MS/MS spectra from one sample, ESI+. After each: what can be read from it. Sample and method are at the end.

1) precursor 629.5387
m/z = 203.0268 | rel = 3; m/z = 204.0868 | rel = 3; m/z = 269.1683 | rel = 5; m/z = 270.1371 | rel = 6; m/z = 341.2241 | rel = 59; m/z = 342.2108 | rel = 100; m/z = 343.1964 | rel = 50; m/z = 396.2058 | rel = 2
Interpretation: Ion formula C41H71O4+; adduct and structure open. What was isolated is the M+2 isotope of that ion. Retention time: 16.9 min.

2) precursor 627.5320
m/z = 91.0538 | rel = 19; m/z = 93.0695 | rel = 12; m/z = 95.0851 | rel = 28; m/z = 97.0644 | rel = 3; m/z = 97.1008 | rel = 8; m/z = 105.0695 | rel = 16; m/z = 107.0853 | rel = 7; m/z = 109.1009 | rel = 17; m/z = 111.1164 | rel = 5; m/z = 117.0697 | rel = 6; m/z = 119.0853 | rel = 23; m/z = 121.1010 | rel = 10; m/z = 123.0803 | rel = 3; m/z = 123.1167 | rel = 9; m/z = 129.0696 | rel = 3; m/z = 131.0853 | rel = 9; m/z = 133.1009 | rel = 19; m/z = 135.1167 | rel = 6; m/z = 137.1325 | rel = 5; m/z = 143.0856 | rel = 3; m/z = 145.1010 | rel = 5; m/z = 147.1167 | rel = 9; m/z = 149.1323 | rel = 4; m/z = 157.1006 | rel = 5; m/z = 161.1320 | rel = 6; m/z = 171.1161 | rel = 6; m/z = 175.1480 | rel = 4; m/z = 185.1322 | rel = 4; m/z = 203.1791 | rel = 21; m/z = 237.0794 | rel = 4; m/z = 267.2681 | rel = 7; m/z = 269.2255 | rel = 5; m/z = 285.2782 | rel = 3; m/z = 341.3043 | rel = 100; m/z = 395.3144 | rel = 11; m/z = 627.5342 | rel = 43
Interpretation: Best ion formula, uncertain: C41H71O4+. Retention time: 17.0 min.
Annotated peaks: 627.5342 = C41H71O4+ precursor | 395.3144 = C24H43O4+ | 341.3043 = C21H41O3+ | 269.2255 = C20H29+ | 267.2681 = C18H35O+ | 203.1791 = C15H23+ | 171.1161 = C13H15+ | 161.1320 = C12H17+ | 157.1006 = C12H13+ | 147.1167 = C11H15+ | 145.1010 = C11H13+ | 137.1325 = C10H17+ | 135.1167 = C10H15+ | 133.1009 = C10H13+ | 131.0853 = C10H11+ | 123.1167 = C9H15+ | 121.1010 = C9H13+ | 119.0853 = C9H11+ | 117.0697 = C9H9+ | 111.1164 = C8H15+ | 109.1009 = C8H13+ | 107.0853 = C8H11+ | 105.0695 = C8H9+ | 97.1008 = C7H13+ | 95.0851 = C7H11+ | 93.0695 = C7H9+ | 91.0538 = C7H7+

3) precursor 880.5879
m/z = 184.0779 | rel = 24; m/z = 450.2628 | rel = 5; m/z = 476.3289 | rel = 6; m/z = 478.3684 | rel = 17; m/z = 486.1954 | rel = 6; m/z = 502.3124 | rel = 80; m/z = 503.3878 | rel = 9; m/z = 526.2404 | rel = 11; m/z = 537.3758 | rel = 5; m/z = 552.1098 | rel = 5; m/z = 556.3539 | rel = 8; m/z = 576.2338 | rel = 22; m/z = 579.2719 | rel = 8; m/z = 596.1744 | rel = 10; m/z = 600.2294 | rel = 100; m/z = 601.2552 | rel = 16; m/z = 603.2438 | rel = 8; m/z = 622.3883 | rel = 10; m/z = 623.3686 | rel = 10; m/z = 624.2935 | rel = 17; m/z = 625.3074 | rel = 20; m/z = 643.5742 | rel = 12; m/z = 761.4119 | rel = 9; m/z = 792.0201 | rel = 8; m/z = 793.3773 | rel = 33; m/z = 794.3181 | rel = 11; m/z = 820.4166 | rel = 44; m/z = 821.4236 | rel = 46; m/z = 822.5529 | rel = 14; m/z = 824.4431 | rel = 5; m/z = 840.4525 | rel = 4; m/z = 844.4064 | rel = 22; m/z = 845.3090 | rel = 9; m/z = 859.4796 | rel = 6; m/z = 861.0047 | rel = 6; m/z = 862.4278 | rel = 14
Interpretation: Best ion formula, uncertain: C45H87NO13P+. A better scan would help confirm this. Much of the strong signal is not assigned to this ion. Retention time: 17.1 min.

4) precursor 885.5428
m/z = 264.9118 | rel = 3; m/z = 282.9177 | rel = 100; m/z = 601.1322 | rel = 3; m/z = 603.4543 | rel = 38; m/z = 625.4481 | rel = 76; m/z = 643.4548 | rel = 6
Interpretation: Ion formula C45H83NaO13P+; adduct and structure open. A better scan would help confirm this. Retention time: 17.1 min.

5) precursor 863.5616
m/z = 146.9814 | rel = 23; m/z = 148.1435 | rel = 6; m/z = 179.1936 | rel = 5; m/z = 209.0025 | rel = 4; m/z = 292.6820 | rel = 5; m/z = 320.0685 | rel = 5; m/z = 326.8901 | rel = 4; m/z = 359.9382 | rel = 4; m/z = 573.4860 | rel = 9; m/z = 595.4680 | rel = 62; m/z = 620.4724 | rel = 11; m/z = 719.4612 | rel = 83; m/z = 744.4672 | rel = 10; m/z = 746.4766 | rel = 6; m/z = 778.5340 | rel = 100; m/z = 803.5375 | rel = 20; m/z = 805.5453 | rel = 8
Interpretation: Best ion formula, uncertain: C45H84O13P+. A better scan would help confirm this. Retention time: 17.1 min.
Annotated peaks: 595.4680 = C32H68O7P+ | 573.4860 = C37H65O4+

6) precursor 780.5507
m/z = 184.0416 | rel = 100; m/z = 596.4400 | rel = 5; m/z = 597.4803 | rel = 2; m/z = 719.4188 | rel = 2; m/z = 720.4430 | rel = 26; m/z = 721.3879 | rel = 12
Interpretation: Best ion formula, uncertain: C44H79NO8P+. Much of the strong signal is not assigned to this ion. Retention time: 17.2 min.

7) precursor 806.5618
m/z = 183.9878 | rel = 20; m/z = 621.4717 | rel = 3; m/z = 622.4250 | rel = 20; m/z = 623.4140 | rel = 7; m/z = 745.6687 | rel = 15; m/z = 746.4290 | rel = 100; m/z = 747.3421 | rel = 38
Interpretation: Ion formula C46H81NO8P+; adduct and structure open. A better scan would help confirm this. Much of the strong signal is not assigned to this ion. Retention time: 17.4 min.

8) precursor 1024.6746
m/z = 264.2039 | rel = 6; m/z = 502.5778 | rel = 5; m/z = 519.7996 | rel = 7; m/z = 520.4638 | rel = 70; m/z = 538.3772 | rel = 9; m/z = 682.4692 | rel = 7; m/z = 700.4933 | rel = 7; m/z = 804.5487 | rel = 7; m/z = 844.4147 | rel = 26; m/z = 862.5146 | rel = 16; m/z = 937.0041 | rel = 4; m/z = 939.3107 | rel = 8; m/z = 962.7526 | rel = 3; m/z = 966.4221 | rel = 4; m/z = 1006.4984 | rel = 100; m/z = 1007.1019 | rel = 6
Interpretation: Best ion formula, uncertain: C52H98NO18+. A better scan would help confirm this. Much of the strong signal is not assigned to this ion. Retention time: 17.4 min.

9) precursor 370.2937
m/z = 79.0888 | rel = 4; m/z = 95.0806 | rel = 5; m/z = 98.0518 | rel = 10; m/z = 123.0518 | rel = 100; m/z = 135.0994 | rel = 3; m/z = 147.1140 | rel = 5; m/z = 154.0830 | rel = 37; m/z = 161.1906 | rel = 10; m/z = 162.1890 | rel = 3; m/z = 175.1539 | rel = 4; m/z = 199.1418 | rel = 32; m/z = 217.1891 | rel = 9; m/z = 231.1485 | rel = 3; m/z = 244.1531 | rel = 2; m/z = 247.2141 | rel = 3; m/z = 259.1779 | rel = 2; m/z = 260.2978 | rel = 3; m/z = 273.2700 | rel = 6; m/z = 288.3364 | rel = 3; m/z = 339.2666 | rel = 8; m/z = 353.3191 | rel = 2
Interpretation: Best ion formula, uncertain: C21H40NO4+. Retention time: 17.5 min.

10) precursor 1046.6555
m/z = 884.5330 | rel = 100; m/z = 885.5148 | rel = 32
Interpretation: Best ion formula, uncertain: C52H97NNaO18+. Another ion of the same compound would help confirm this. Retention time: 17.5 min.
Annotated peaks: 885.5148 = C44H78NaO16+ | 884.5330 = C44H79NNaO15+

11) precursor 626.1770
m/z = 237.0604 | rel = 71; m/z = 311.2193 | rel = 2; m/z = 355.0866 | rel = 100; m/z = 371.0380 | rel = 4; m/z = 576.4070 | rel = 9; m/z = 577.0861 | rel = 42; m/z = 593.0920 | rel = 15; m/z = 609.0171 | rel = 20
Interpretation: Likely siloxane background ion. A better scan would help confirm this. Retention time: 17.6 min.

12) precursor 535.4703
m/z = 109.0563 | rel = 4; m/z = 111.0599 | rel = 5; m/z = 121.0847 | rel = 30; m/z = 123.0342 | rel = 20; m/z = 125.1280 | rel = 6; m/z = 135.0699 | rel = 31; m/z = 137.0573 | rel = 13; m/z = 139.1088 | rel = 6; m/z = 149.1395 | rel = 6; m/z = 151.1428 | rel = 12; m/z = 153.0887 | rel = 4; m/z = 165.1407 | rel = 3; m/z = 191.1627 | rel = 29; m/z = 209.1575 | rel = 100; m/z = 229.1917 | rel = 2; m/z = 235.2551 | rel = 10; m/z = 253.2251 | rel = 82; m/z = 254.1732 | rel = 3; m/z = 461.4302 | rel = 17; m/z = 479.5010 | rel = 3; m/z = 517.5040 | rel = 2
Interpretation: Ion formula C34H63O4+; adduct and structure open. A better scan would help confirm this. Much of the strong signal is not assigned to this ion. Retention time: 17.7 min.

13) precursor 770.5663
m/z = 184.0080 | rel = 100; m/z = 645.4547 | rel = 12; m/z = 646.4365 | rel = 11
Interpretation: Best ion formula, uncertain: C43H81NO8P+. Retention time: 17.8 min.

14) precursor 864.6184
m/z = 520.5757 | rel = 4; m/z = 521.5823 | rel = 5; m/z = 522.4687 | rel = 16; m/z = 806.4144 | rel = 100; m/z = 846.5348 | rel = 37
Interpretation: Best ion formula, uncertain: C46H88NO13+. What was isolated is the M+2 isotope of that ion. Retention time: 18.0 min.

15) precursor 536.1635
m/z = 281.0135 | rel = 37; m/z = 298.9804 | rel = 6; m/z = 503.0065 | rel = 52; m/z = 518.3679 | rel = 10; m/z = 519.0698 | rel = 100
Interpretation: Likely siloxane background ion. A better scan would help confirm this. Retention time: 18.2 min.

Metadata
Source: Homo sapiens
Instrument: LTQ Velos ETD
This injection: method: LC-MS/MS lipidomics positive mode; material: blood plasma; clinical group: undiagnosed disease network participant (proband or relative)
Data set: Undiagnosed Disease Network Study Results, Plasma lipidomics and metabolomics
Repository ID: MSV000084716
